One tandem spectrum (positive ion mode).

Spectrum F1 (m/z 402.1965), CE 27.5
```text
peak 55.0550 I=7 (C4H7+)
peak 57.0343 I=18 (C3H5O+)
peak 61.0292 I=13 (C2H5O2+)
peak 69.0343 I=28 (C4H5O+)
peak 70.0660 I=27
peak 72.0815 I=40
peak 73.0292 I=54 (C3H5O2+)
peak 76.0399 I=22
peak 81.0341 I=18 (C5H5O+)
peak 84.0813 I=16
peak 85.0289 I=100 (C4H5O2+)
peak 86.0970 I=28
peak 91.0395 I=9 (C3H7O3+)
peak 91.0549 I=14 (C7H7+)
peak 97.0287 I=62 (C5H5O2+)
peak 102.0550 I=7
peak 103.0394 I=7 (C4H7O3+)
peak 109.0289 I=12 (C6H5O2+)
peak 115.0392 I=26 (C5H7O3+)
peak 119.0855 I=12 (C9H11+)
peak 127.0390 I=39 (C6H7O3+)
peak 129.1015 I=7
peak 133.0493 I=27 (C5H9O4+)
peak 145.0495 I=54 (C6H9O4+)
peak 154.0859 I=11 (C8H12NO2+)
peak 163.0600 I=20 (C6H11O5+)
peak 165.0913 I=11 (C10H13O2+)
peak 259.0826 I=8
```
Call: Ion formula probably C15H32NO11+.

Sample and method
Study organism: Oenanthe javanica
Mass spectrometer: Q Exactive
Study: Reference metabolome of Oenanthe javanica, several tissues, redundant spectra removed
